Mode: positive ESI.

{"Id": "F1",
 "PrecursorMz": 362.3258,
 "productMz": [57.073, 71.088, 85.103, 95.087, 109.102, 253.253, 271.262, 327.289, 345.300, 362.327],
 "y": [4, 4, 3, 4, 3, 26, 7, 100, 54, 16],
 "assignment": ["", "", "", "C7H11+", "", "C17H33O+", "C17H35O2+", "C20H39O3+", "C20H41O4+", "precursor"]}
Interpretation: Probably MG 17:0, C20H40O4, as [M+NH4]+. Confidence 0.83. It comes off at 3.1 min.

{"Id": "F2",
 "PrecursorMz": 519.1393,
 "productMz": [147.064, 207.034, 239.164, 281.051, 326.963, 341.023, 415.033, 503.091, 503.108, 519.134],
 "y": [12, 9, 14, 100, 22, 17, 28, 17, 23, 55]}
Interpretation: Reads as siloxane background ion. Confidence 0.95. It comes off at 2.9 min.

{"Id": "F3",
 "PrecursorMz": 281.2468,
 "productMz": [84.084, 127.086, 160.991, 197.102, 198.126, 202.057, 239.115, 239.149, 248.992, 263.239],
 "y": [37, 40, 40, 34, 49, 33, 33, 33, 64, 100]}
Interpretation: No confident formula. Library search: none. It comes off at 2.8 min.

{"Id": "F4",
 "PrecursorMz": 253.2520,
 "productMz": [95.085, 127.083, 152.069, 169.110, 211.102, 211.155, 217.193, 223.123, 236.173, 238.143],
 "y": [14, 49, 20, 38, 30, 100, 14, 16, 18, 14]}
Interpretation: Tentative composition C17H33O+. Possibly formed in the source. It comes off at 3.1 min.

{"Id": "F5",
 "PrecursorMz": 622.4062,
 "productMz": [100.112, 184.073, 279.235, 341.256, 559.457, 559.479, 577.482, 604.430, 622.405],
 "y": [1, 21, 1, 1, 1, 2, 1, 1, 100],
 "assignment": ["C6H14N+", "C5H15NO4P+", "", "", "", "", "", "", "precursor"]}
Interpretation: Probably PC 23:1;O, C31H60NO9P, as [M+H]+. Confidence 0.81. It comes off at 2.8 min.

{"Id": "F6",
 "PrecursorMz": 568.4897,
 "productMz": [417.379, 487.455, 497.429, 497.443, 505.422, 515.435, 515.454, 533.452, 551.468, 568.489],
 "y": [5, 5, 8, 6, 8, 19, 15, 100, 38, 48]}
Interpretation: Tentative composition C34H66NO5+. A better scan would help confirm this. It comes off at 2.9 min.

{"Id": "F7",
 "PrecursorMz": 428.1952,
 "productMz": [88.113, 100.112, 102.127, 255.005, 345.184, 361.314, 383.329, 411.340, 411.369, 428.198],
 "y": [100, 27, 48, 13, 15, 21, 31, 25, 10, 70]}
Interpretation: Fragments with one fitting formula: 102.127 C6H16N+, 100.112 C6H14N+, 88.113 C5H14N+. No confident formula. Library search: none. It comes off at 3.0 min.

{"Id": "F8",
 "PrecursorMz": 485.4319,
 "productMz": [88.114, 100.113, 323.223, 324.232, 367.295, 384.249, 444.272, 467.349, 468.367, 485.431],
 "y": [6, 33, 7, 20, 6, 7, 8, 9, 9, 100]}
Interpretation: Tentative composition C28H57N2O4+. A better scan would help confirm this. It comes off at 3.1 min.

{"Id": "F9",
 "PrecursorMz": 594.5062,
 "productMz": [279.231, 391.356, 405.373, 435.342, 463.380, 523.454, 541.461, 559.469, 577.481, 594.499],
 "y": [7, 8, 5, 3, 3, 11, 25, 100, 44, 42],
 "assignment": ["C18H31O2+", "C26H47O2+", "C27H49O2+", "", "", "C36H59O2+", "C36H61O3+", "C36H63O4+", "C36H65O5+", ""]}
Interpretation: Likely formula C36H64O5 ([M+NH4]+, ion C36H68NO5+). Confidence 0.86. It comes off at 3.0 min.

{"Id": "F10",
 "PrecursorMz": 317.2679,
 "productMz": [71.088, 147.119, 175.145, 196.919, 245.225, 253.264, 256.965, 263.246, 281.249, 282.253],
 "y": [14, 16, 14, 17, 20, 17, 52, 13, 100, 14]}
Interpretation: Likely formula C18H36O4 ([M+H]+, ion C18H37O4+). It comes off at 2.8 min.

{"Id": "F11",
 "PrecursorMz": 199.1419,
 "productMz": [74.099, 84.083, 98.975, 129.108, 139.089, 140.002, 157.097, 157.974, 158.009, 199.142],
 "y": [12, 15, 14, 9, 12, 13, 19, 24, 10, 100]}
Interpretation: No confident formula. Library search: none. It comes off at 3.1 min.

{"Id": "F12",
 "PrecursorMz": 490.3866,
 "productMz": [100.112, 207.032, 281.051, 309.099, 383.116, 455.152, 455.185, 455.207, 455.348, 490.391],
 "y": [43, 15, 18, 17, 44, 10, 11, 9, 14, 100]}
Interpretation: Tentative composition C30H52NO4+. A better scan would help confirm this. It comes off at 3.0 min.

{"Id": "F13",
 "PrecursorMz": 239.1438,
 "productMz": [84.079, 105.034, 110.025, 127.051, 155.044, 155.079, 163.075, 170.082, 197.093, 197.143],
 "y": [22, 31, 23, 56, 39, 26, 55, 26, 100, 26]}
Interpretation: No confident formula. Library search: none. It comes off at 3.1 min.

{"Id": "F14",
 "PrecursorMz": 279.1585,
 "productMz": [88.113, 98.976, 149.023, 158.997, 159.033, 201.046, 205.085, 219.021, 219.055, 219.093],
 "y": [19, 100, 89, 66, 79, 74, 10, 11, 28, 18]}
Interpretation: Likely calcium adduct ion: CaC10H27N2O4+. Confidence 0.73. It comes off at 3.1 min.

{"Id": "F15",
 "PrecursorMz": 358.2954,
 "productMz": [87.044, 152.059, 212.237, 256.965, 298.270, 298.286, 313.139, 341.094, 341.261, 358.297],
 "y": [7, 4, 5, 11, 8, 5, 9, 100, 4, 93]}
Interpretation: Tentative composition C20H40NO4+. Another ion of the same compound would help confirm this. It comes off at 2.8 min.

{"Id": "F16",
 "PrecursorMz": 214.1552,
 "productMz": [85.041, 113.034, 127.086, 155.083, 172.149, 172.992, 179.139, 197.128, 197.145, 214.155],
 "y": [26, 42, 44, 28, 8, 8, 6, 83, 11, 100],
 "assignment": ["C3H5N2O+", "C4H5N2O2+", "", "", "", "", "", "C10H17N2O2+", "", "precursor"]}
Interpretation: Likely formula C10H19N3O2 ([M+H]+, ion C10H20N3O2+). A better scan would help confirm this. Confidence 0.76. It comes off at 2.8 min.

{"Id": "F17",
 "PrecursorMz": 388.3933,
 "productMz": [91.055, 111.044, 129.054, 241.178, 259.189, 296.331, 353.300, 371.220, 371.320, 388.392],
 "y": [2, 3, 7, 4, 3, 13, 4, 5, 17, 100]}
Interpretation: Composition C27H50N+; not identified further. It comes off at 2.9 min.

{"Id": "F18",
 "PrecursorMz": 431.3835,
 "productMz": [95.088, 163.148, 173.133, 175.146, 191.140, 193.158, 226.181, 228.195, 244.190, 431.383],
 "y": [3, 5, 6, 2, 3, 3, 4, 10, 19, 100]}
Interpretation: Fragments with one fitting formula: 173.133 C13H17+, 163.148 C12H19+. No confident formula. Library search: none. It comes off at 3.0 min.

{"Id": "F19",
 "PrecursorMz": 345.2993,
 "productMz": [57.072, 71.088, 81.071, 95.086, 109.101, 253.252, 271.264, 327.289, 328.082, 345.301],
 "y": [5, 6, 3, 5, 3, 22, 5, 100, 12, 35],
 "assignment": ["", "", "", "C7H11+", "", "C17H33O+", "C17H35O2+", "C20H39O3+", "", "precursor"]}
Interpretation: Tentatively the lipid MG 17:0 (C20H40O4, [M+H]+). Confidence 0.62. It comes off at 3.1 min.

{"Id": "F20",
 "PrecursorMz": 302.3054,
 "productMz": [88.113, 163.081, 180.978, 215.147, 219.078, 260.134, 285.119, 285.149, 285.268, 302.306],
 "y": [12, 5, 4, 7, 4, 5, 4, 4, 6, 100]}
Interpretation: Composition C18H40NO2+; not identified further. It comes off at 3.1 min.

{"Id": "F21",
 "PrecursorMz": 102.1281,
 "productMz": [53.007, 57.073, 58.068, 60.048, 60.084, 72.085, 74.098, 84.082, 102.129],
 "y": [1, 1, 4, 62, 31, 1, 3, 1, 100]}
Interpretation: Tentative composition C6H16N+. It comes off at 2.9 min.

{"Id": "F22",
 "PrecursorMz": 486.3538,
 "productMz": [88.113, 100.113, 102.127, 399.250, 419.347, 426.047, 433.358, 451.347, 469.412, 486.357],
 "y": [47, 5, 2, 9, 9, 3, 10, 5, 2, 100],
 "assignment": ["C5H14N+", "C6H14N+", "C6H16N+", "C23H36NaO4+", "", "", "C27H47NO3+•", "", "", "precursor"]}
Interpretation: Tentative composition C28H49NNaO4+. Another ion of the same compound would help confirm this. Confidence 0.54. It comes off at 2.8 min.

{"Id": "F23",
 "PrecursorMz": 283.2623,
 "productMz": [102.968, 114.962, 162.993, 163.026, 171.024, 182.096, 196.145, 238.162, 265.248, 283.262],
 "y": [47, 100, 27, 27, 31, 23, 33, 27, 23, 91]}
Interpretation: Tentative composition C18H35O2+. Possibly formed in the source. It comes off at 3.0 min.

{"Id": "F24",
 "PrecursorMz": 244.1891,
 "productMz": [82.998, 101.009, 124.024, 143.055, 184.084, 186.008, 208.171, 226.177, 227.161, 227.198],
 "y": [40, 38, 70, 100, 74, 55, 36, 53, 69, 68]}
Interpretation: No confident formula. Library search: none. It comes off at 3.1 min.

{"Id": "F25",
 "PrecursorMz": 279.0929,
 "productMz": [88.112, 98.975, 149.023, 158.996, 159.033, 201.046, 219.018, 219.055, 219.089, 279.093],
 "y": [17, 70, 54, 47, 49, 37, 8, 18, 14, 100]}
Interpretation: Composition C18H16OP+; not identified further. Some main peaks are unassigned, so the spectrum may be mixed. It comes off at 2.9 min.

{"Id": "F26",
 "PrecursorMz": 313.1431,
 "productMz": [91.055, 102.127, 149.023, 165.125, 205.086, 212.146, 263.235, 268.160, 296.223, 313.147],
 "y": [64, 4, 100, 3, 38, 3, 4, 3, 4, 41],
 "assignment": ["C7H7+", "", "C8H5O3+", "", "C12H13O3+", "", "", "", "", "precursor"]}
Interpretation: [M+H]+ of C19H20O4; probably Benzyl butyl phthalate, CCCCOC(=O)c1ccccc1C(=O)OCc1ccccc1 or a near isomer. Confidence 0.80. It comes off at 2.9 min.
Structure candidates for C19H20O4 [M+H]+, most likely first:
  Benzyl butyl phthalate, CCCCOC(=O)c1ccccc1C(=O)OCc1ccccc1: 0.44
  something else: 0.56

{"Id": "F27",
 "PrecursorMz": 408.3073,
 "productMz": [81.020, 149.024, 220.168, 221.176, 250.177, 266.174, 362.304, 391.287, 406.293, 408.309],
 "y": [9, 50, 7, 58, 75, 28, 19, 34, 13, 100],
 "assignment": ["", "C8H5O3+", "", "C11H25O4+", "", "", "C23H40NO2+", "C24H39O4+", "", "precursor"]}
Interpretation: Tentative composition C24H42NO4+. A better scan would help confirm this. Confidence 0.50. It comes off at 3.0 min.

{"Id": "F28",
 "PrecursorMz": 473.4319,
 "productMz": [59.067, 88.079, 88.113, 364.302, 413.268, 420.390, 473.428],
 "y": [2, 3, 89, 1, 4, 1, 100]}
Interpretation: Fragments with one fitting formula: 88.113 C5H14N+. Candidate ion formulas, none certain: C27H57N2O4+, score 0.28. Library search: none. It comes off at 2.9 min.

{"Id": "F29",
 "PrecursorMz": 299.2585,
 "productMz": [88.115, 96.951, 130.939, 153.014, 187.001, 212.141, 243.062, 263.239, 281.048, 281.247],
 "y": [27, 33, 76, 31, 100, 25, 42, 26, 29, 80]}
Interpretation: Losses from the precursor: 2 H2O to 263.239. No confident formula. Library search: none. It comes off at 3.0 min.

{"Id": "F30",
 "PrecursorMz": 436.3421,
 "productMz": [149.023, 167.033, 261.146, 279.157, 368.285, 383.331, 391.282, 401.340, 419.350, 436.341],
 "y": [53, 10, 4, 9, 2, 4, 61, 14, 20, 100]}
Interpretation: Tentative composition C26H46NO4+. A better scan would help confirm this. It comes off at 3.1 min.

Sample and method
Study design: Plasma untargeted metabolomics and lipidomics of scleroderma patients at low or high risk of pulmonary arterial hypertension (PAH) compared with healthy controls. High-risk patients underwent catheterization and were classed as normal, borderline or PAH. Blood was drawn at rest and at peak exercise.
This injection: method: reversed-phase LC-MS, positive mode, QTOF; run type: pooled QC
Dataset: Metabolomics Workbench ST000763 - GNPS - Untargeted metabolomics and lipidomics of scleroderma PAH discovery cohort
